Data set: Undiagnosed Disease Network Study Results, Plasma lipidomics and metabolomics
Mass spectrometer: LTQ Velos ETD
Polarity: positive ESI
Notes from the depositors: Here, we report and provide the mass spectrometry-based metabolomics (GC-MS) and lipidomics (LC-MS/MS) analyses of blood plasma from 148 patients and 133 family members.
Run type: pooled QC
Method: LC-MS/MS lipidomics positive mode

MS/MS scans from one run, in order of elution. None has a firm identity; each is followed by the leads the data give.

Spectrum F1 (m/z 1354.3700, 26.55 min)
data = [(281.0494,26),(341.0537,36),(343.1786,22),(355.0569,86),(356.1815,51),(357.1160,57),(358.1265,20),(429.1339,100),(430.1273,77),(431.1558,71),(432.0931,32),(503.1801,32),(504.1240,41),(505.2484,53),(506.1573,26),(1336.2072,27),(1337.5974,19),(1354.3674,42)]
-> Likely siloxane background ion. A better scan would help confirm this. (p = 0.92)

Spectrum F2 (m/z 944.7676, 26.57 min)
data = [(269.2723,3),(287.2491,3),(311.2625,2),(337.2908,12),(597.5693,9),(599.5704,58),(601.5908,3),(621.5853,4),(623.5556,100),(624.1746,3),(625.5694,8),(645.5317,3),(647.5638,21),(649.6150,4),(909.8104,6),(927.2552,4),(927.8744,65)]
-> Best ion formula, uncertain: C61H102NO6+.

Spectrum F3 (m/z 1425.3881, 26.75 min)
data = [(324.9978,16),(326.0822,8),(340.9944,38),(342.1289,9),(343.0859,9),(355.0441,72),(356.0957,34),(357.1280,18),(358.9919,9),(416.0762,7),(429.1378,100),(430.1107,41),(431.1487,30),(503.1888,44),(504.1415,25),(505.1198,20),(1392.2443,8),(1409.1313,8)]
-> Likely siloxane background ion. A better scan would help confirm this. (p = 0.93)

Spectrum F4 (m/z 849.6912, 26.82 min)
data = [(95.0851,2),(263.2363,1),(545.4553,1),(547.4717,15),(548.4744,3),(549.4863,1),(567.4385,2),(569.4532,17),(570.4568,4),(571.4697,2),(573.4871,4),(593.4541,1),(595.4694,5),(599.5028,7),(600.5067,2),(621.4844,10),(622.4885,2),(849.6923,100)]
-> Best ion formula, uncertain: C53H94NaO6+.
Fragment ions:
m/z 849.6923 C53H94NaO6+ (precursor)
m/z 621.4844 C39H66NaO4+
m/z 599.5028 C39H67O4+
m/z 593.4541 C37H62NaO4+
m/z 573.4871 C37H65O4+
m/z 547.4717 C35H63O4+
m/z 545.4553 C35H61O4+
m/z 263.2363 C18H31O+
m/z 95.0851 C7H11+

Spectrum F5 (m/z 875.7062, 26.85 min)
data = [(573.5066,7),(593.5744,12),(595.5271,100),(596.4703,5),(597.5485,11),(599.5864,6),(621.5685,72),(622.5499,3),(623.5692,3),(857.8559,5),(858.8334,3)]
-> Best ion formula, uncertain: C55H96NaO6+.
Fragment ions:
m/z 573.5066 C34H69O6+

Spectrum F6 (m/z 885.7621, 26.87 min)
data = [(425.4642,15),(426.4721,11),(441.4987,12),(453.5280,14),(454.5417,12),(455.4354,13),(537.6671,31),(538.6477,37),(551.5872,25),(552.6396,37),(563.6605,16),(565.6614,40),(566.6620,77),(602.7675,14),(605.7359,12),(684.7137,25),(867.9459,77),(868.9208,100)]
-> Ion formula C55H101N2O6+; adduct and structure open. This ion alone may not settle the call.

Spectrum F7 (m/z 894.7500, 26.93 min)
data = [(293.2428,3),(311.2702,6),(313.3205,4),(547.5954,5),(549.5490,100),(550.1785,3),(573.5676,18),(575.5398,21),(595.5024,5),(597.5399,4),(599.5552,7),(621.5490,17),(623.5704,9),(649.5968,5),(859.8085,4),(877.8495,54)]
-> Best ion formula, uncertain: C57H100NO6+. (p = 0.73).
Fragment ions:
m/z 621.5490 C42H71NO2+•
m/z 599.5552 C44H71+
m/z 575.5398 C38H71O3+

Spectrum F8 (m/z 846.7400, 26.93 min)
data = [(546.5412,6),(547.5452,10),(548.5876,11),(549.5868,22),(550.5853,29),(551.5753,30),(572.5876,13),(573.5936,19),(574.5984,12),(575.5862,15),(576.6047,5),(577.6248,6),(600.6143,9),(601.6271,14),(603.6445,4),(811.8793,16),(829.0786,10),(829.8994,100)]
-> Best ion formula, uncertain: C53H98NO6+. The selected precursor is its M+2 isotope peak.

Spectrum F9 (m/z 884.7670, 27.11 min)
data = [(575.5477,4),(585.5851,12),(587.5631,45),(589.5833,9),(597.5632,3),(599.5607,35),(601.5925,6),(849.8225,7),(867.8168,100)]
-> Best ion formula, uncertain: C56H102NO6+. Some main peaks are unassigned, so the spectrum may be mixed.

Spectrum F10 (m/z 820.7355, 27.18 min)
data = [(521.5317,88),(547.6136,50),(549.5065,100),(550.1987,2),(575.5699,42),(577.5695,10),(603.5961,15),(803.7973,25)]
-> Ion formula C51H98NO6+; adduct and structure open. A better scan would help confirm this.

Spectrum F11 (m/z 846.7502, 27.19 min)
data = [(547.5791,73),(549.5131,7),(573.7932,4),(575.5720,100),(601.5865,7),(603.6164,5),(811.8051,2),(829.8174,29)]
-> Best ion formula, uncertain: C53H100NO6+. A better scan would help confirm this.

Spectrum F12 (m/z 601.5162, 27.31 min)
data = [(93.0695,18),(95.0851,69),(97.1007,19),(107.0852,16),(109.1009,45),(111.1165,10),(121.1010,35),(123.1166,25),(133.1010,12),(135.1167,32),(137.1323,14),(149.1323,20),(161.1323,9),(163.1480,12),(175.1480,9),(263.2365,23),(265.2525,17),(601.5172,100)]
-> C39H69O4+; most likely C39H70O5 as [M+H-H2O]+. No structure assigned. (p = 0.85).
Fragment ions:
m/z 601.5172 C39H69O4+ (precursor)
m/z 265.2525 C18H33O+
m/z 263.2365 C18H31O+
m/z 175.1480 C13H19+
m/z 163.1480 C12H19+
m/z 161.1323 C12H17+
m/z 149.1323 C11H17+
m/z 137.1323 C10H17+
m/z 135.1167 C10H15+
m/z 133.1010 C10H13+
m/z 123.1166 C9H15+
m/z 121.1010 C9H13+
m/z 111.1165 C8H15+
m/z 109.1009 C8H13+
m/z 107.0852 C8H11+
m/z 97.1007 C7H13+
m/z 95.0851 C7H11+
m/z 93.0695 C7H9+

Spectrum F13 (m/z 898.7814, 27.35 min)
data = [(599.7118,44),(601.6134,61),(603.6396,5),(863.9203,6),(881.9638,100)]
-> Best ion formula, uncertain: C57H104NO6+.

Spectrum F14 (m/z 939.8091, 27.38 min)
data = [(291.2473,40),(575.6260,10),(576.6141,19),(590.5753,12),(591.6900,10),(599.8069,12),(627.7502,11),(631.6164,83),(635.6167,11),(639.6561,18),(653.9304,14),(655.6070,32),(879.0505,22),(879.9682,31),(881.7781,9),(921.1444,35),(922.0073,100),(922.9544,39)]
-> Best ion formula, uncertain: C59H107N2O6+. This ion alone may not settle the call.

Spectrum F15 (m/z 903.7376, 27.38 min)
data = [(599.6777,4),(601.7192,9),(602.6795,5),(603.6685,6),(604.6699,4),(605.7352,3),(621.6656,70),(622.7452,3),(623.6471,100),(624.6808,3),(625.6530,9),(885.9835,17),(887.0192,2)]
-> C57H100NaO6+; most likely C57H100O6 as [M+Na]+. No structure assigned. Class: Glycerolipids. A better scan would help confirm this. (p = 0.92)
